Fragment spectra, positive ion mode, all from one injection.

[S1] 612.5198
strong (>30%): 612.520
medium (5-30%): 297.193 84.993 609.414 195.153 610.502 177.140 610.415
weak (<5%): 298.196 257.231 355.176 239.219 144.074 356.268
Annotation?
Unassigned. It comes off at 545 s.

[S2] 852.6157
strong (>30%): 667.604 [C45H79O3+] 668.607 184.051 [C12H8O2+•]
medium (5-30%): 665.587 666.587 669.609 85.066 415.313 850.604 687.483 428.308 119.056 155.154 128.115
Best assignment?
Tentative composition C48H87NO9P+. (p = 0.52). It comes off at 568 s.

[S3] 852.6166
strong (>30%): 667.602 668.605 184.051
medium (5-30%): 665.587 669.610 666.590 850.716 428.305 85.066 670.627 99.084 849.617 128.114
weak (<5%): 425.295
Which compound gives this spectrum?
Tentative composition C48H87NO9P+. It comes off at 560 s.

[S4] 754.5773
strong (>30%): 613.554 [C41H73O3+] 361.263 614.557 687.484
medium (5-30%): 184.051 392.284 362.271 615.564 95.052 330.266 203.161 85.066 307.285 294.301
What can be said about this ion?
Tentative composition C43H81NO7P+. (p = 0.52). It comes off at 544 s.

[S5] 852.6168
strong (>30%): 667.603 [C45H79O3+] 668.609 [C41H83NO3P+] 184.051
medium (5-30%): 669.610 85.066 793.485 665.593 666.590 428.309 141.136 99.084
weak (<5%): 71.047 794.496 425.297
Which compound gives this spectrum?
Tentative composition C48H87NO9P+. (p = 0.52). It comes off at 521 s.

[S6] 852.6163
strong (>30%): 667.603 [C45H79O3+] 668.605 184.051
medium (5-30%): 665.588 [C45H77O3+] 669.611 666.596 [C41H81NO3P+] 428.311 85.065 [C5H9O+]
weak (<5%): 791.545 155.155 426.298 [C20H45NO6P+] 849.579 425.296 850.673
Annotation?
Tentative composition C48H87NO9P+. (p = 0.52). It comes off at 533 s.

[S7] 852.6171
strong (>30%): 667.603 [C45H79O3+] 668.607 184.051
medium (5-30%): 665.585 666.591 669.609 428.308 309.305 849.727 850.573 687.481 425.293 113.103 155.154
Best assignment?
Tentative composition C48H87NO9P+. (p = 0.52). It comes off at 559 s.

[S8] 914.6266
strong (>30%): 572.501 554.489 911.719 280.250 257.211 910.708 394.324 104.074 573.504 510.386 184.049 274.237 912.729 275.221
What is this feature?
No annotation. It comes off at 526 s.

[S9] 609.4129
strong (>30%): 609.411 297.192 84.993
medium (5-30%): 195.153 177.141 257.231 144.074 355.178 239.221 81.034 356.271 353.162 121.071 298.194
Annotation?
Low-mass fragments fit 81.034 C5H5O+. It comes off at 553 s.

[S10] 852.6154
strong (>30%): 667.602 [C45H79O3+] 668.606 184.050
medium (5-30%): 665.591 669.608 666.586 687.481 85.066 [C5H9O+] 850.730 128.116 428.315 849.712 253.272
weak (<5%): 185.054
Annotation?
Tentative composition C48H87NO9P+. (p = 0.52). It comes off at 557 s.

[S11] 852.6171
strong (>30%): 667.604 [C45H79O3+] 184.051 668.607
medium (5-30%): 665.587 [C45H77O3+] 669.609 687.483 85.065 [C5H9O+] 666.594 127.118 850.746 99.084 849.703 428.310 850.663
What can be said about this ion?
Tentative composition C48H87NO9P+. (p = 0.52). It comes off at 552 s.

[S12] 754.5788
strong (>30%): 613.554 [C41H73O3+] 361.263 [C22H35NO3+•] 614.557 184.051
medium (5-30%): 687.483 392.284 269.210 362.267 307.290 330.264 [C18H36NO4+] 615.560 157.075 85.065 [C5H9O+] 688.480
Which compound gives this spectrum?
Tentative composition C43H81NO7P+. (p = 0.52). It comes off at 549 s.

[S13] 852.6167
strong (>30%): 667.602 [C45H79O3+] 668.605
medium (5-30%): 184.051 428.307 669.618 [C45H81O3+] 665.584 85.066 425.296 666.589 113.102
weak (<5%): 127.120 850.718 99.082 155.154
Annotation?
Tentative composition C48H87NO9P+. (p = 0.52). It comes off at 534 s.

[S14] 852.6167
strong (>30%): 667.604 [C45H79O3+] 668.608 [C41H83NO3P+] 184.051
medium (5-30%): 665.586 669.612 666.593 [C41H81NO3P+] 425.295 85.065 [C5H9O+] 99.083 850.680 155.153 428.313 [C20H47NO6P+] 113.101 687.491
Annotation?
Tentative composition C48H87NO9P+. (p = 0.52). It comes off at 572 s.

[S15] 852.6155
strong (>30%): 667.603 [C45H79O3+] 668.608 [C41H83NO3P+] 184.051
medium (5-30%): 669.608 665.590 666.593 [C41H81NO3P+] 428.310 85.066 687.483 127.118 145.072 71.048 141.135 321.303
What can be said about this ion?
Tentative composition C48H87NO9P+. (p = 0.52). It comes off at 536 s.

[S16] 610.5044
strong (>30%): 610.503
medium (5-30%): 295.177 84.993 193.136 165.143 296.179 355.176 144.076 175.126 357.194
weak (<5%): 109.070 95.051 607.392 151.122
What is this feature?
Not annotated. It comes off at 535 s.

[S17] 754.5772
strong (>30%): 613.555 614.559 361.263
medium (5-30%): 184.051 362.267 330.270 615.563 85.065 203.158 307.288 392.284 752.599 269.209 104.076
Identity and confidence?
Tentative composition C43H81NO7P+. It comes off at 531 s.

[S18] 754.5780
strong (>30%): 613.555 [C41H73O3+] 614.557 361.264
medium (5-30%): 184.051 [C12H8O2+•] 330.267 615.562 392.285 362.264 752.611 71.047 203.159 269.211 [C16H29O3+] 133.073
weak (<5%): 85.065 [C5H9O+]
Best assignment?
Tentative composition C43H81NO7P+. (p = 0.52). It comes off at 532 s.

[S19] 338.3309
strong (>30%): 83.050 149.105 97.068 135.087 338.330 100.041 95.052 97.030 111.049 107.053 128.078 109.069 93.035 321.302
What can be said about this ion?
Unassigned. It comes off at 525 s.

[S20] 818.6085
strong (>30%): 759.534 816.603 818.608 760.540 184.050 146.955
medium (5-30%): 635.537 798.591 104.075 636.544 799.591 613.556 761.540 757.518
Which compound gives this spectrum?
Precursor loses C3H9N to 759.534. It comes off at 539 s.

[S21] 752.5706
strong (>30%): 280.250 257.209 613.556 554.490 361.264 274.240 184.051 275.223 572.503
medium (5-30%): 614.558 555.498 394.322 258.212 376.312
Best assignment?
Tentative composition C43H78NO9+. It comes off at 563 s.

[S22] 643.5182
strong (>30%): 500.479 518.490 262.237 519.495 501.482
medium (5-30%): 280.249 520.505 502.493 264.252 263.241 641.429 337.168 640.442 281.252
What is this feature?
Tentative composition C36H72N2O5P+. Another ion of the same compound would help confirm this. It comes off at 569 s.

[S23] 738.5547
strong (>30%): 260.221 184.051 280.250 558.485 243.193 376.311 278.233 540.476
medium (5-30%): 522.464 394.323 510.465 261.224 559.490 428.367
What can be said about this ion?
No confident match or formula. It comes off at 548 s.

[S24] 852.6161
strong (>30%): 667.603 [C45H79O3+] 668.605 184.051 [C12H8O2+•]
medium (5-30%): 665.587 669.606 666.588 85.065 [C5H9O+] 428.305 99.084 687.477 850.726 425.295
weak (<5%): 850.691 253.271
Which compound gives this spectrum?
Tentative composition C48H87NO9P+. (p = 0.52). It comes off at 567 s.

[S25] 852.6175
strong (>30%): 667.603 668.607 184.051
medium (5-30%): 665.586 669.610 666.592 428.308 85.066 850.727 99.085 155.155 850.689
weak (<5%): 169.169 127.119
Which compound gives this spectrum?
Tentative composition C48H87NO9P+. It comes off at 530 s.

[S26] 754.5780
strong (>30%): 613.555 [C41H73O3+] 361.263 614.557
medium (5-30%): 687.484 184.050 392.284 615.557 362.271 688.491 203.160 85.066 349.189 104.075 330.268
Best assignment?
Tentative composition C43H81NO7P+. (p = 0.52). It comes off at 546 s.

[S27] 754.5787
strong (>30%): 613.554 [C41H73O3+] 614.559 361.264
medium (5-30%): 330.267 615.563 184.050 392.286 203.158 362.268 85.066 307.287 113.102 133.072
weak (<5%): 269.209
What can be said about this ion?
Tentative composition C43H81NO7P+. (p = 0.52). It comes off at 527 s.

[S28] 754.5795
strong (>30%): 613.555 [C41H73O3+] 614.558 361.265 184.052
medium (5-30%): 687.486 85.065 [C5H9O+] 330.268 688.489 362.268 203.158 392.280 [C23H38NO4+] 104.073 349.187 294.300
Which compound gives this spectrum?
Tentative composition C43H81NO7P+. (p = 0.52). It comes off at 547 s.

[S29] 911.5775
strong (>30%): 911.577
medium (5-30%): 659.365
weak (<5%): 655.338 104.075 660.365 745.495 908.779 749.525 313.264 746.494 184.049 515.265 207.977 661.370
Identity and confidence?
Precursor loses C6H10O5 to 749.525. It comes off at 555 s.

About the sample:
Sample origin: Sarcophyton glaucum
MS platform: maXis
Genotype: clade D
Method: C18 reverse phase, ESI positive, maXis
Extract: dichloromethane-methanol (1:1)
Latitude and longitude as deposited: 7.70 N, 134.56 E
Material: soft coral tissue, dried
Dataset: Sarcophyton coral samples from Palau
Keywords: coral
Accession: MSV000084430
